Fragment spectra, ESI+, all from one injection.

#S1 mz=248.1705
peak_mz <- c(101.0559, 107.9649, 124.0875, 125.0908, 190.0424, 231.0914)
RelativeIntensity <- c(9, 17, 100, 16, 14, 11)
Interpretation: Ion C12H19N6+, likely [M+H]+ of C12H18N6; structure open. What was isolated is the M+1 isotope of that ion. Elutes at 8.1 min.

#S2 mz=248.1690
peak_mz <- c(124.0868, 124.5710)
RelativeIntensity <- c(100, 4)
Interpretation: Tentative composition C12H19N6+. What was isolated is the M+1 isotope of that ion. Elutes at 8.1 min.

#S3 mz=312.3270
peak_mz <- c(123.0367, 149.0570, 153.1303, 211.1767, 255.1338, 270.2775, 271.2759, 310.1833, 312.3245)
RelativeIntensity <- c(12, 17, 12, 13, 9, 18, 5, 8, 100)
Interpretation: Tentative composition C20H42NO+. This scan alone may not settle the call. Elutes at 8.1 min.

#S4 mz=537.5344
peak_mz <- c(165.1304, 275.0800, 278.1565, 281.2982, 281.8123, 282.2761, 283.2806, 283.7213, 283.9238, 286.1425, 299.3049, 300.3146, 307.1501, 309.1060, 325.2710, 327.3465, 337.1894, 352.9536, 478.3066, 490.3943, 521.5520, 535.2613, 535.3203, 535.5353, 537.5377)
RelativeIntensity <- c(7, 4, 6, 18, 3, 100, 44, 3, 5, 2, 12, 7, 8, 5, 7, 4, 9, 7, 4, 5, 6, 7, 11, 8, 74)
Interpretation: Composition C34H69N2O2+; not identified further. This scan alone may not settle the call. Some main peaks are unassigned, so the spectrum may be mixed. Elutes at 8.2 min.

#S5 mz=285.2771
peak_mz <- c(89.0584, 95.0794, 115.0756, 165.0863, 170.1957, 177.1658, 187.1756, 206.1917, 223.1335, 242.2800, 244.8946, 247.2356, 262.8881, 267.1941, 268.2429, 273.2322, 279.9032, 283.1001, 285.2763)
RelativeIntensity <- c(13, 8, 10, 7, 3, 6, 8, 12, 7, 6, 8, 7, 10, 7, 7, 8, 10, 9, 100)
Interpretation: Composition C18H37O2+; not identified further. This scan alone may not settle the call. Elutes at 8.2 min.

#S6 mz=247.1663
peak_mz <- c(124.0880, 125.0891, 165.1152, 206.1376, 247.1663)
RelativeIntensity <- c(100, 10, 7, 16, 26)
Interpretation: Composition C12H19N6+; not identified further. This scan alone may not settle the call. Elutes at 8.3 min.
Fragment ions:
247.1663 C12H19N6+ precursor
124.0880 C6H10N3+

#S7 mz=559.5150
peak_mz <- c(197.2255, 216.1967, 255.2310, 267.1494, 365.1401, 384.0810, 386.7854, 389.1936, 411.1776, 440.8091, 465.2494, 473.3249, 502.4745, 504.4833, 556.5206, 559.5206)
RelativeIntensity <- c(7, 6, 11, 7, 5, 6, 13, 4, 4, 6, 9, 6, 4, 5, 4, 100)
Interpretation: Tentative composition C34H68N2NaO2+. This ion alone may not settle the call. Elutes at 8.3 min.

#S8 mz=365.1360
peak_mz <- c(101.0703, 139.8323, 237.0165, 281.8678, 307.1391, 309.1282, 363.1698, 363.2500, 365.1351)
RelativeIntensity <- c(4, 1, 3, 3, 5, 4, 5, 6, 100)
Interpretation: Tentative composition C20H22NaO5+. This scan alone may not settle the call. Elutes at 8.3 min.

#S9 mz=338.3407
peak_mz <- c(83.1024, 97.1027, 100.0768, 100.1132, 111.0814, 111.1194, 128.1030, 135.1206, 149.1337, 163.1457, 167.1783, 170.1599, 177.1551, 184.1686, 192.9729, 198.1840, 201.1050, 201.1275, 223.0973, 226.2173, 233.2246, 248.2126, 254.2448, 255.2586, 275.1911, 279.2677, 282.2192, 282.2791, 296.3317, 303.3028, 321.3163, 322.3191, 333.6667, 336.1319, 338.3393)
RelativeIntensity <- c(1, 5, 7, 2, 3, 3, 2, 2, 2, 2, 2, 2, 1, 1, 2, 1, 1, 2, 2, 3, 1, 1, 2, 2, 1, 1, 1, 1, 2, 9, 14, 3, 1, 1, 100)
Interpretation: Probably FA 22:1 amide, C22H43NO, as [M+H]+. Elutes at 8.4 min.
Fragment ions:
338.3393 C22H44NO+ precursor
321.3163 C22H41O+ loss of NH3
303.3028 C22H39+ loss of H2O + NH3
296.3317 C20H42N+ loss of C2H2O
282.2791 C18H36NO+ loss of C4H8
279.2677 C19H35O+ loss of C3H9N
226.2173 C14H28NO+
198.1840 C12H24NO+
184.1686 C11H22NO+
167.1783 C12H23+
111.0814 C7H11O+
100.1132 C6H14N+
100.0768 C5H10NO+

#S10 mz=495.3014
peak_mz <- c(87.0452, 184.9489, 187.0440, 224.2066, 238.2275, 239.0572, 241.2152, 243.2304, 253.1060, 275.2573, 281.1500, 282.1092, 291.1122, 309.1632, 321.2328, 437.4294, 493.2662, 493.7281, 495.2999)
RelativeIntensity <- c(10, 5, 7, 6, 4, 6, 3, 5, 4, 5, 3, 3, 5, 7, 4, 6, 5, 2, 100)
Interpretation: Tentative composition C29H45NaO3P+. This ion alone may not settle the call. Elutes at 8.5 min.

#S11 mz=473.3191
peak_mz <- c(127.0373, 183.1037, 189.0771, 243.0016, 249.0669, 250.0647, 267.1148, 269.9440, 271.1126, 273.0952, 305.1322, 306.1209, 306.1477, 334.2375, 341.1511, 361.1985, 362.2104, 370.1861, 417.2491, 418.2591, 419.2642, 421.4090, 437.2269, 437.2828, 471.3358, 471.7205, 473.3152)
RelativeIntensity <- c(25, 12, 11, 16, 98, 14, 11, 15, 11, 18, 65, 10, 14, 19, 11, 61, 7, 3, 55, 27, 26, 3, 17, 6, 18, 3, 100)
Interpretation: Composition C29H46O3P+; not identified further. This scan alone may not settle the call. Elutes at 8.5 min.

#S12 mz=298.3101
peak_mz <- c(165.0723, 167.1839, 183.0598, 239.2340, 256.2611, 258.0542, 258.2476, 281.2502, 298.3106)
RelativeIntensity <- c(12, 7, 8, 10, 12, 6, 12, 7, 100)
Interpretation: Ion C19H40NO+, likely [M+H]+ of C19H39NO; structure open. Elutes at 8.6 min.

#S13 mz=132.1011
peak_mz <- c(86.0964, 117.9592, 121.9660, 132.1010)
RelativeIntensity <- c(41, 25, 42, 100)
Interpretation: Composition C6H14NO2+; not identified further. This scan alone may not settle the call. Elutes at 8.7 min.

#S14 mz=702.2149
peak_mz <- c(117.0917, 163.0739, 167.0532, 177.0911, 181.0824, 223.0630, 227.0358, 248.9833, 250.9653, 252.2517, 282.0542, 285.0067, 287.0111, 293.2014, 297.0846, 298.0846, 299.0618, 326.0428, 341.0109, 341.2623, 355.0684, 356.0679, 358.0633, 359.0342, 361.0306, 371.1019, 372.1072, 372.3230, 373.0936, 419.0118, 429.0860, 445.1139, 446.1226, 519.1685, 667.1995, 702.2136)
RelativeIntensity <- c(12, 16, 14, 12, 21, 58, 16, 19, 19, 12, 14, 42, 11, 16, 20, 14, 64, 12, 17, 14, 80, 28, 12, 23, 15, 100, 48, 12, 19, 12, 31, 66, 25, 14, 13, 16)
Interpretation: Likely siloxane background ion. This scan alone may not settle the call. Elutes at 8.7 min.

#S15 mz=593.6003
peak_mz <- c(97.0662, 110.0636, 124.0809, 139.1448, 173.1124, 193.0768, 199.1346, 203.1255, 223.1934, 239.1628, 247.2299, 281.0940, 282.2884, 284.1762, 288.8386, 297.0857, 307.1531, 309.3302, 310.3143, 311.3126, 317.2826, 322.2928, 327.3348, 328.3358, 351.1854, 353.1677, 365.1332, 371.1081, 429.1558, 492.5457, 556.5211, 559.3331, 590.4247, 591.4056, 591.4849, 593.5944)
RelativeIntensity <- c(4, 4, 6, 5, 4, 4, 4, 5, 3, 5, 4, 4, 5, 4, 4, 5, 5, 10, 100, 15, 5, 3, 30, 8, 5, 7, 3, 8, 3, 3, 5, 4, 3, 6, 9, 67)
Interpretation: Tentative composition C38H77N2O2+. This scan alone may not settle the call. Some main peaks are unassigned, so the spectrum may be mixed. Elutes at 8.7 min.

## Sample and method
Acquired on: maXis
Study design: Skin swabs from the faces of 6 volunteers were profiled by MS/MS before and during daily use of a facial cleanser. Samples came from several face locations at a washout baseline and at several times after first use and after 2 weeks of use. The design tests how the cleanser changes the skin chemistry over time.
Run type: blank
Title: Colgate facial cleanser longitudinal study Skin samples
